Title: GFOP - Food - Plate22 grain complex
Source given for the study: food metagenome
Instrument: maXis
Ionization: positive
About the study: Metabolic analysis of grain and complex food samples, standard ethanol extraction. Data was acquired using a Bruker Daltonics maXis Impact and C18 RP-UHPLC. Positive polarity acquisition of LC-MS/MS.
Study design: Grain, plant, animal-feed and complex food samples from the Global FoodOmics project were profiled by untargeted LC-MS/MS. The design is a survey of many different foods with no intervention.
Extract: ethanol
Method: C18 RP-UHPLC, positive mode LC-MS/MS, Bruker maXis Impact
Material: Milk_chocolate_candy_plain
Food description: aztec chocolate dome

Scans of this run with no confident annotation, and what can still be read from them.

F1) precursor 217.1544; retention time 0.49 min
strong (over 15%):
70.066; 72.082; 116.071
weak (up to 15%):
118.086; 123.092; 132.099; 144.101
C10H21N2O3+; most likely C10H20N2O3 as [M+H]+. No structure assigned. Likely class: Carboxylic acids and derivatives.
Possible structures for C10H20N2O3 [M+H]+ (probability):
Valylvaline, CC(C)C(N)C(=O)NC(C(=O)O)C(C)C 0.16
something else 0.84
Assigned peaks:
144.101 C7H14NO2+ loss of C3H7NO
123.092 C7H11N2+ loss of C3H10O3
118.086 C5H12NO2+ loss of C5H9NO
116.071 C5H10NO2+
70.066 C4H8N+

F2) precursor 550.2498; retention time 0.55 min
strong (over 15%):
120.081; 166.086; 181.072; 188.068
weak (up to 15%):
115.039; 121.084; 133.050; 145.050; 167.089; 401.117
Small ions: 120.081 C8H10N+, 115.039 C5H7O3+. No confident formula. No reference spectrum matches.

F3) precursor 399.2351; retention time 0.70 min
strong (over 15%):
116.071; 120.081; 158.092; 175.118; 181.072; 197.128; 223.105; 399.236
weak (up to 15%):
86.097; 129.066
[M+H]+ of C17H30N6O5; probably Pyroglutamylisoleucylarginine, CCC(C)C(NC(=O)C1CCC(=O)N1)C(=O)NC(CCCN=C(N)N)C(=O)O or a near isomer. Likely class: Polypeptides.
Possible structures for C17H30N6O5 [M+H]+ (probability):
CC(C)CC(NC(=O)C1CCC(=O)N1)C(=O)NC(CCCN=C(N)N)C(=O)O 0.15
Pyroglutamylisoleucylarginine, CCC(C)C(NC(=O)C1CCC(=O)N1)C(=O)NC(CCCN=C(N)N)C(=O)O 0.07
something else 0.78
Assigned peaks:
399.236 C17H31N6O5+ precursor
197.128 C10H17N2O2+
181.072 C7H9N4O2+
175.118 C6H15N4O2+
158.092 C6H12N3O2+
129.066 C5H9N2O2+
120.081 C8H10N+
116.071 C5H10NO2+
86.097 C5H12N+

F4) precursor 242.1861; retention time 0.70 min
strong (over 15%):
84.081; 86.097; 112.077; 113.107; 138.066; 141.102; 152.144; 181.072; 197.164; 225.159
Ion formula probably C12H24N3O2+.
Possible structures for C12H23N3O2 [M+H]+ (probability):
3-(4-aminobutyl)-6-(2-methylpropyl)piperazine-2,5-dione, CC(C)CC1NC(=O)C(CCCCN)NC1=O 0.14
3-(4-aminobutyl)-6-[(2S)-butan-2-yl]piperazine-2,5-dione, CCC(C)C1NC(=O)C(CCCCN)NC1=O (in silico) 0.09
something else 0.77
Assigned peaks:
197.164 C11H21N2O+ loss of CH3NO
152.144 C10H18N+ loss of C2H6N2O2
141.102 C7H13N2O+
113.107 C6H13N2+
112.077 C6H10NO+
86.097 C5H12N+
84.081 C5H10N+

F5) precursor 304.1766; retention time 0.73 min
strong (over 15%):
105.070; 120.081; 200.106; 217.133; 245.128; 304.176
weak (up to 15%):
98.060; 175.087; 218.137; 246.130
[M+H]+ of C15H21N5O2; probably N=C(N)NCCCC1NC(=O)C(Cc2ccccc2)NC1=O or a near isomer. Likely class: Carboxylic acids and derivatives.
Possible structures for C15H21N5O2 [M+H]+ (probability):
N=C(N)NCCCC1NC(=O)C(Cc2ccccc2)NC1=O 0.73
something else 0.27
Assigned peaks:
304.176 C15H22N5O2+ precursor
245.128 C14H17N2O2+ loss of CH5N3
217.133 C13H17N2O+ loss of C2H5N3O
175.087 C10H11N2O+
120.081 C8H10N+
105.070 C8H9+
98.060 C5H8NO+

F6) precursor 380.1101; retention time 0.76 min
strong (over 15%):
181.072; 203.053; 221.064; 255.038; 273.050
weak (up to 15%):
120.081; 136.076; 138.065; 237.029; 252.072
Small ions: 136.076 C8H10NO+, 120.081 C8H10N+. No confident formula. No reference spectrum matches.

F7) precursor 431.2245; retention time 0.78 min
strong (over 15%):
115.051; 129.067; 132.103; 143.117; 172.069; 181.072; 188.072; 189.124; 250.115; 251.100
C17H31N6O7+; most likely C17H30N6O7 as [M+H]+. No structure assigned. A better scan would help confirm this.
Possible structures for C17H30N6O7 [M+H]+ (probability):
CC(C)CC(NC(=O)CNC(=O)CNC(=O)CNC(=O)CNC(=O)C(C)N)C(=O)O (in silico) 0.12
something else 0.88
Assigned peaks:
250.115 C7H16N5O5+
189.124 C8H17N2O3+
188.072 C11H10NO2+
181.072 C7H9N4O2+
143.117 C7H15N2O+
132.103 C6H14NO2+
129.067 C5H9N2O2+
115.051 C4H7N2O2+

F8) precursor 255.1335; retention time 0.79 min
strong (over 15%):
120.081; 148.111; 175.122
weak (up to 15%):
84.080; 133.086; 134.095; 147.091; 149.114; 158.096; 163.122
C12H19N2O4+; most likely C12H18N2O4 as [M+H]+. No structure assigned.

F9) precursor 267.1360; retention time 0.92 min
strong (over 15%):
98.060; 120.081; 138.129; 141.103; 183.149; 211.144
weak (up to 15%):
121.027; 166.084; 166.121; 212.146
Small ions: 138.129 C9H16N+, 120.081 C8H10N+, 98.060 C5H8NO+. No confident formula. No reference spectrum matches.

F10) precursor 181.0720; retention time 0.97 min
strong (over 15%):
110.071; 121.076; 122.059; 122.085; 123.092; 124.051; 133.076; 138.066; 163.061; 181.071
[M+H]+ of C7H8N4O2; best candidate, uncertain: Theobromine, Cn1cnc2c1c(=O)[nH]c(=O)n2C.

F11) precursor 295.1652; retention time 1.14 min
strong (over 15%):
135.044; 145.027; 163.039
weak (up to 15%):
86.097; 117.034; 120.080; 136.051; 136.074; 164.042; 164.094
Small ions: 86.097 C5H12N+. Candidate ion formulas, none certain: C15H23N2O4+, score 0.44. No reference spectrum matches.

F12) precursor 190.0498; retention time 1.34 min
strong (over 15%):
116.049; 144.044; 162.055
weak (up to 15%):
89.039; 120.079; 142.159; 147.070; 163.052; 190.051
[M+H]+ of C10H7NO3, probably Kynurenic acid, O=C(O)c1cc(=O)c2ccccc2[nH]1. Likely class: Quinolines and derivatives.
Possible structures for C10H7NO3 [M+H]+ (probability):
Kynurenic acid, O=C(O)c1cc(=O)c2ccccc2[nH]1 0.79
8-hydroxy-2-quinolinecarboxylic acid, O=C(O)c1ccc2cccc(O)c2n1 0.05
something else 0.16
Assigned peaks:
190.051 C10H8NO3+ precursor
162.055 C9H8NO2+ loss of CO
116.049 C8H6N+ loss of C2H2O3
89.039 C7H5+

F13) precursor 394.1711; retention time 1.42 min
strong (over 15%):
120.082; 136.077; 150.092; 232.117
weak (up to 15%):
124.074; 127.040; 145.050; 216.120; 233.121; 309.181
[M+H]+ of C16H27NO10; a weak lead is CC(C)C(C#N)OC1OC(COC2OCC(O)(CO)C2O)C(O)C(O)C1O or something close to it.
Possible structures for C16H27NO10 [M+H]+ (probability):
CC(C)C(C#N)OC1OC(COC2OCC(O)(CO)C2O)C(O)C(O)C1O 0.52
something else 0.48
Assigned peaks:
232.117 C10H18NO5+
150.092 C9H12NO+
145.050 C6H9O4+
136.077 C8H10NO+
127.040 C6H7O3+

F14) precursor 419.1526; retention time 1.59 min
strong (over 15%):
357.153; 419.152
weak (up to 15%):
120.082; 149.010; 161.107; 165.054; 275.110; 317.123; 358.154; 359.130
Small ions: 161.107 C10H13N2+. No confident formula. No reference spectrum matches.

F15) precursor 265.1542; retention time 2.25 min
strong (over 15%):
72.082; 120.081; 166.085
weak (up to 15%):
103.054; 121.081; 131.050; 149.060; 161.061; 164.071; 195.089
C14H21N2O3+; most likely C14H20N2O3 as [M+H]+. No structure assigned. Likely class: Carboxylic acids and derivatives.
Possible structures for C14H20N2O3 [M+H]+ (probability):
Valylphenylalanine, CC(C)C(N)C(=O)NC(Cc1ccccc1)C(=O)O 0.10
something else 0.90
Assigned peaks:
164.071 C9H10NO2+
161.061 C10H9O2+
149.060 C9H9O2+
131.050 C9H7O+
120.081 C8H10N+
103.054 C8H7+
72.082 C4H10N+

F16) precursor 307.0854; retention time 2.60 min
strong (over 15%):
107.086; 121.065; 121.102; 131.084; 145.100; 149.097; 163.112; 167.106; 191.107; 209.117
Ion formula probably C12H19O7S+.
Possible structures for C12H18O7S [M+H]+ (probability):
Sulfo jasmonate, O=C(O)CC1CCC(=O)C1CC=CCCOS(=O)(=O)O 0.23
CC(C=CCC1C(=O)CCC1CC(=O)O)OS(=O)(=O)O 0.06
something else 0.71
Assigned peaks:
209.117 C12H17O3+ loss of H2O4S
167.106 C10H15O2+
163.112 C11H15O+
149.097 C10H13O+
121.102 C9H13+
121.065 C8H9O+
107.086 C8H11+

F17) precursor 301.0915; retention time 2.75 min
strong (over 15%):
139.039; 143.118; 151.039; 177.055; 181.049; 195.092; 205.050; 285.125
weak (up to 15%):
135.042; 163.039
C13H17O8+; most likely C13H16O8 as [M+H]+. No structure assigned.
Assigned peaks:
205.050 C11H9O4+ loss of C2H8O4
181.049 C9H9O4+
177.055 C10H9O3+
163.039 C9H7O3+
151.039 C8H7O3+
139.039 C7H7O3+

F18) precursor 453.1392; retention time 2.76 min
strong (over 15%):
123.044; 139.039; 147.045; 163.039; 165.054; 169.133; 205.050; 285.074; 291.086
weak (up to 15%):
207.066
[M+H]+ of C21H24O11; a weak lead is Catechin 7-O-glucopyranoside, OCC1OC(Oc2cc(O)c3c(c2)OC(c2ccc(O)c(O)c2)C(O)C3)C(O)C(O)C1O or something close to it. Likely class: Flavonoids.
Possible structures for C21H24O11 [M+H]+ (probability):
Catechin 7-O-glucopyranoside, OCC1OC(Oc2cc(O)c3c(c2)OC(c2ccc(O)c(O)c2)C(O)C3)C(O)C(O)C1O 0.08
Catechin-5-O-glucoside, OCC1OC(Oc2cc(O)cc3c2CC(O)C(c2ccc(O)c(O)c2)O3)C(O)C(O)C1O 0.05
something else 0.87
Assigned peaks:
291.086 C15H15O6+
207.066 C11H11O4+
205.050 C11H9O4+
165.054 C9H9O3+
163.039 C9H7O3+
147.045 C9H7O2+
139.039 C7H7O3+
123.044 C7H7O2+

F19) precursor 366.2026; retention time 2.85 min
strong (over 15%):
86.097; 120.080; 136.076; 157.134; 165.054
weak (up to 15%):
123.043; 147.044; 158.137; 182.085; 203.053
[M+H]+ of C18H27N3O5; a weak lead is Ala-Ile-Tyr, CCC(C)C(NC(=O)C(C)N)C(=O)NC(Cc1ccc(O)cc1)C(=O)O or something close to it. Likely class: Polypeptides.
Possible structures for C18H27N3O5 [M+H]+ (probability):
Ile-Ala-Tyr, CCC(C)C(N)C(=O)NC(C)C(=O)NC(Cc1ccc(O)cc1)C(=O)O 0.17
Ala-Ile-Tyr, CCC(C)C(NC(=O)C(C)N)C(=O)NC(Cc1ccc(O)cc1)C(=O)O 0.10
Leu-Ala-Tyr, CC(C)CC(N)C(=O)NC(C)C(=O)NC(Cc1ccc(O)cc1)C(=O)O 0.06
something else 0.67
Assigned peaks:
203.053 C6H9N3O5+•
165.054 C9H9O3+
157.134 C8H17N2O+
147.044 C9H7O2+
136.076 C8H10NO+
120.080 C8H10N+
86.097 C5H12N+

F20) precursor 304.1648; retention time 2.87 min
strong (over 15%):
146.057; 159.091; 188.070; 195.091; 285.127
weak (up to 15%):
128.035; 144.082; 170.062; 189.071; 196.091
[M+H]+ of C16H21N3O3; probably Val-trp, CC(C)C(N)C(=O)NC(Cc1c[nH]c2ccccc12)C(=O)O or a near isomer. Likely class: Carboxylic acids and derivatives.
Possible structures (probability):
Val-trp, CC(C)C(N)C(=O)NC(Cc1c[nH]c2ccccc12)C(=O)O as [M+H]+ 0.47
3-(1H-indol-3-yl)-2-(pent-4-enoylamino)propanoic acid, C=CCCC(=O)NC(Cc1c[nH]c2ccccc12)C(=O)O as [M+NH4]+ 0.08
2-(2-aminopentanoylamino)-3-(1H-indol-3-yl)propanoic acid, CCCC(N)C(=O)NC(Cc1c[nH]c2ccccc12)C(=O)O as [M+H]+ 0.05
something else 0.40
Assigned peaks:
195.091 C13H11N2+
188.070 C11H10NO2+
159.091 C10H11N2+
128.035 C5H6NO3+

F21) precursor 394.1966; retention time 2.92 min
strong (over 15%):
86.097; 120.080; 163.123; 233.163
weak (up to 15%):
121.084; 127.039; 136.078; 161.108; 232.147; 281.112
C19H28N3O6+; most likely C19H27N3O6 as [M+H]+. No structure assigned.
Possible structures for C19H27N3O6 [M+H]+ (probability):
Leu-Phe-Asp, CC(C)CC(N)C(=O)NC(Cc1ccccc1)C(=O)NC(CC(=O)O)C(=O)O 0.18
Ile-Phe-Asp, CCC(C)C(N)C(=O)NC(Cc1ccccc1)C(=O)NC(CC(=O)O)C(=O)O 0.05
something else 0.77
Assigned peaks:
163.123 C10H15N2+
161.108 C10H13N2+
127.039 C6H7O3+
120.080 C8H10N+
86.097 C5H12N+

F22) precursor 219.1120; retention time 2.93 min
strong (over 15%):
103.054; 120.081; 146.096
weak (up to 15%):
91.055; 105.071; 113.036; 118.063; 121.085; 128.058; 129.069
C12H15N2O2+; most likely C12H14N2O2 as [M+H]+. No structure assigned. A better scan would help confirm this.
Possible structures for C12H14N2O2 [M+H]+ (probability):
Cyclo(L-Phe-Ala), CC1NC(=O)C(Cc2ccccc2)NC1=O 0.12
something else 0.88
Assigned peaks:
146.096 C10H12N+ loss of C2H3NO2
120.081 C8H10N+ loss of C4H5NO2
103.054 C8H7+
91.055 C7H7+

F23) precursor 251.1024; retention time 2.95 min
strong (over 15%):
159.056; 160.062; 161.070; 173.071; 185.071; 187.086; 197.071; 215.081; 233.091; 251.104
C12H15N2O4+; most likely C12H14N2O4 as [M+H]+. No structure assigned.
Possible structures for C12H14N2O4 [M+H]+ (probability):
2-(furan-2-yl)-5-(2S,3S,4-trihydroxybutyl)pyrazine, OCC(O)C(O)Cc1cnc(-c2ccco2)cn1 0.18
2-(furan-2-yl)-6-(2S,3S,4-trihydroxybutyl)pyrazine, OCC(O)C(O)Cc1cncc(-c2ccco2)n1 0.12
OCC(O)C(O)C(O)c1cnc2ccccc2n1 0.05
something else 0.65
Assigned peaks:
251.104 C12H15N2O4+ precursor
233.091 C12H13N2O3+ loss of H2O
197.071 C12H9N2O+ loss of 3 H2O
187.086 C11H11N2O+ loss of CH2O2 + H2O
185.071 C11H9N2O+ loss of CH6O3
173.071 C10H9N2O+ loss of C2H6O3
160.062 C9H8N2O+•
159.056 C9H7N2O+ loss of C3H8O3

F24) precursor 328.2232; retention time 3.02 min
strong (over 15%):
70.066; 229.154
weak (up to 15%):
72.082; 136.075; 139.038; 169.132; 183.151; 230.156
[M+H]+ of C16H29N3O4; a weak lead is Diprotin B, CC(C)CC(NC(=O)C1CCCN1C(=O)C(N)C(C)C)C(=O)O or something close to it. A better scan would help confirm this.
Possible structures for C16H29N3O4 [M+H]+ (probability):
Diprotin B, CC(C)CC(NC(=O)C1CCCN1C(=O)C(N)C(C)C)C(=O)O 0.27
CCC(C)C(NC(=O)C1CCCN1C(=O)C(N)C(C)C)C(=O)O 0.10
something else 0.63
Assigned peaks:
229.154 C11H21N2O3+ loss of C5H9NO
136.075 C8H10NO+
70.066 C4H8N+

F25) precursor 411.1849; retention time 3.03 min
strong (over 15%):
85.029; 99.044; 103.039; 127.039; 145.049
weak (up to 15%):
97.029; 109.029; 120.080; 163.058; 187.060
Small ions: 120.080 C8H10N+, 109.029 C6H5O2+, 103.039 C4H7O3+, 99.044 C5H7O2+, 97.029 C5H5O2+, 85.029 C4H5O2+. No confident formula. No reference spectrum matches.

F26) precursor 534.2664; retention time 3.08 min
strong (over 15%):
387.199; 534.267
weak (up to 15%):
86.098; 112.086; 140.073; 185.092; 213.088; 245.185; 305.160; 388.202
C24H36N7O7+; most likely C24H35N7O7 as [M+H]+. No structure assigned.
Possible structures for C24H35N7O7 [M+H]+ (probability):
CC(O)C(NC(=O)C1CCC(=O)N1)C(=O)NC(CCCNC(=N)N)C(=O)NC(Cc1ccccc1)C(=O)O (in silico) 0.17
something else 0.83
Assigned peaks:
534.267 C24H36N7O7+ precursor
387.199 C15H27N6O6+
185.092 C8H13N2O3+
112.086 C5H10N3+

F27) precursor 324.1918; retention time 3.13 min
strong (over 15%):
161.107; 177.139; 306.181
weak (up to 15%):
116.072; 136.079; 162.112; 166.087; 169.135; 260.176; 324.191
Ion formula probably C16H26N3O4+. The call may need more than this one scan.
Assigned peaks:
324.191 C16H26N3O4+ precursor
306.181 C16H24N3O3+ loss of H2O
260.176 C15H22N3O+ loss of CH2O2 + H2O
177.139 C11H17N2+
169.135 C9H17N2O+
166.087 C9H12NO2+
161.107 C10H13N2+
116.072 C5H10NO2+

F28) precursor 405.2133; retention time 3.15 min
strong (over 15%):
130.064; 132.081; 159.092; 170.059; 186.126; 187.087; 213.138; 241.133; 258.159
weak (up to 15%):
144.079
[M+H]+ of C20H28N4O5; a weak lead is CC(C)C(NC(=O)C(N)Cc1c[nH]c2ccccc12)C(=O)NC(C(=O)O)C(C)O or something close to it.
Possible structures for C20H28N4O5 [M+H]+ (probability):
CC(C)C(NC(=O)C(N)Cc1c[nH]c2ccccc12)C(=O)NC(C(=O)O)C(C)O 0.63
something else 0.37
Assigned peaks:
241.133 C15H17N2O+
213.138 C14H17N2+
187.087 C11H11N2O+
170.059 C11H8NO+
159.092 C10H11N2+
132.081 C9H10N+
130.064 C9H8N+

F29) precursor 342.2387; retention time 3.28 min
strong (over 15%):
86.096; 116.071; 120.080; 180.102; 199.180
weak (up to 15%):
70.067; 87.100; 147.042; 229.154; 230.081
[M+H]+ of C17H31N3O4; a weak lead is Ile-Ile-Pro, CCC(C)C(N)C(=O)NC(C(=O)N1CCCC1C(=O)O)C(C)CC or something close to it.
Possible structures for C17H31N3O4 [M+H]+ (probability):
Ile-Ile-Pro, CCC(C)C(N)C(=O)NC(C(=O)N1CCCC1C(=O)O)C(C)CC 0.06
Ile-Leu-Pro, CCC(C)C(N)C(=O)NC(CC(C)C)C(=O)N1CCCC1C(=O)O 0.04
something else 0.90
Assigned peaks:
229.154 C11H21N2O3+
199.180 C11H23N2O+
180.102 C10H14NO2+
120.080 C8H10N+
116.071 C5H10NO2+
86.096 C5H12N+

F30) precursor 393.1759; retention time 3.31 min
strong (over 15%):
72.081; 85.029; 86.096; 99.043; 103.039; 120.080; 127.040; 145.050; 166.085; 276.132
Small ions: 127.040 C6H7O3+, 103.039 C4H7O3+, 72.081 C4H10N+. No confident formula. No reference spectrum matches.
